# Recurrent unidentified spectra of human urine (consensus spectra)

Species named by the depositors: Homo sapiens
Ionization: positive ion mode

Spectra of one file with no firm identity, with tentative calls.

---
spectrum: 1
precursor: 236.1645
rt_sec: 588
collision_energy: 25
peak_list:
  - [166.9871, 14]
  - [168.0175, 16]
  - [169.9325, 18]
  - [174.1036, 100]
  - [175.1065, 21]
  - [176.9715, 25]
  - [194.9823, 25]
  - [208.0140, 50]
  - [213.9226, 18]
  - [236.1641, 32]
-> Ion formula C14H22NO2+; adduct and structure open. Some main peaks are unassigned, so the spectrum may be mixed.

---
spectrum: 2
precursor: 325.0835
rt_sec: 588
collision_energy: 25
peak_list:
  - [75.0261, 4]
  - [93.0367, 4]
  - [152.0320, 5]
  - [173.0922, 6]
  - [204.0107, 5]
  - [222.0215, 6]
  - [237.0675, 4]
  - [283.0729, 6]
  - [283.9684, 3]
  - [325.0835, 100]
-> C12H18N2NaO5S+; most likely C12H18N2O5S as [M+Na]+. No structure assigned.
Fragment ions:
- 75.0261 C3H7S+
- 93.0367 C3H9OS+
- 152.0320 C5H7NNaO3+ (C7H11NO2S lost)
- 173.0922 C7H13N2O3+ (C5H5NaO2S lost)
- 222.0215 C10H8NO3S+ (C2H10NNaO2 lost)
- 237.0675 C9H14N2NaO2S+ (C3H4O3 lost)
- 283.0729 C10H16N2NaO4S+ (C2H2O lost)
- 325.0835 C12H18N2NaO5S+ precursor

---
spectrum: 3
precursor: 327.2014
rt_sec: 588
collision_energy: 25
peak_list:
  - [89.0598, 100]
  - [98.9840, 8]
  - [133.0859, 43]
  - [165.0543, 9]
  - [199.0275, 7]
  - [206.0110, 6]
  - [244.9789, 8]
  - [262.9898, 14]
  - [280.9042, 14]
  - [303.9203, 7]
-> Tentatively heptaethylene glycol, OCCOCCOCCOCCOCCOCCOCCO (C14H30O8, [M+H]+).
Candidates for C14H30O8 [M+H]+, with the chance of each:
- heptaethylene glycol, OCCOCCOCCOCCOCCOCCOCCO, p=62%
- not listed, p=38%
Fragment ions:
- 89.0598 C4H9O2+
- 133.0859 C6H13O3+ (C8H18O5 lost)
- 165.0543 C9H9O3+ (C5H22O5 lost)

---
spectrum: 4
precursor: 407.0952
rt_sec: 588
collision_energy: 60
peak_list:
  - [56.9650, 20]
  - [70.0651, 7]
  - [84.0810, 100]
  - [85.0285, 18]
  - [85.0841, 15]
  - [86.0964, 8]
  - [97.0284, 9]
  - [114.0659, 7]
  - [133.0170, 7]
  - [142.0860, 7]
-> Small ions: 114.0659 C4H8N3O+, 97.0284 C5H5O2+, 86.0964 C5H12N+, 85.0285 C4H5O2+, 84.0810 C5H10N+, 70.0651 C4H8N+.

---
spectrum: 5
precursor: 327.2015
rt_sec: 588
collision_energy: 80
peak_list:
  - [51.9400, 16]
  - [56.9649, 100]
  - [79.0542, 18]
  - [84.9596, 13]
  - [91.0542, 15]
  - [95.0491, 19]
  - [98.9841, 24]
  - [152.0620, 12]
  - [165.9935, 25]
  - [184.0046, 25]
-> Ion formula C14H31O8+; adduct and structure open. This scan alone may not settle the call. Some main peaks are unassigned, so the spectrum may be mixed.

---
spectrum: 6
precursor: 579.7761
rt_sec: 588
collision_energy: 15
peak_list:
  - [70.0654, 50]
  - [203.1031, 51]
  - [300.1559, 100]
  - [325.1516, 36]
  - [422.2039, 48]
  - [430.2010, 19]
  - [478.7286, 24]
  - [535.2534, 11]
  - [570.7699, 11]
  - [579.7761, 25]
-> Small ions: 70.0654 C4H8N+.

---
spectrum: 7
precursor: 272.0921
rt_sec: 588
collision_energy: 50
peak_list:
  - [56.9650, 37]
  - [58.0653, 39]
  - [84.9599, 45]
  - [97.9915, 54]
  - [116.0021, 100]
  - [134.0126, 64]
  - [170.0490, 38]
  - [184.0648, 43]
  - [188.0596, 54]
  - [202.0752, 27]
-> Best ion formula, uncertain: C15H14NO4+. This spectrum alone may not be enough to confirm it. Some main peaks are unassigned, so the spectrum may be mixed.

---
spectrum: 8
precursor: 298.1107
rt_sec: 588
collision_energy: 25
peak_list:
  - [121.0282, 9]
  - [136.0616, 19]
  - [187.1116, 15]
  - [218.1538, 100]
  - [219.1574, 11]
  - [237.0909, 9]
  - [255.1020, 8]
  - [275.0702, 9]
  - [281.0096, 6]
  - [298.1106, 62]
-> C14H20NO4S+; most likely C14H19NO4S as [M+H]+. No structure assigned. This scan alone may not settle the call.
Fragment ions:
- 121.0282 C7H5O2+ (C7H15NO2S lost)
- 136.0616 C4H10NO4+ (C10H10S lost)
- 187.1116 C13H15O+ (CH5NO3S lost)
- 218.1538 C14H20NO+ (SO3 lost)
- 298.1106 C14H20NO4S+ precursor
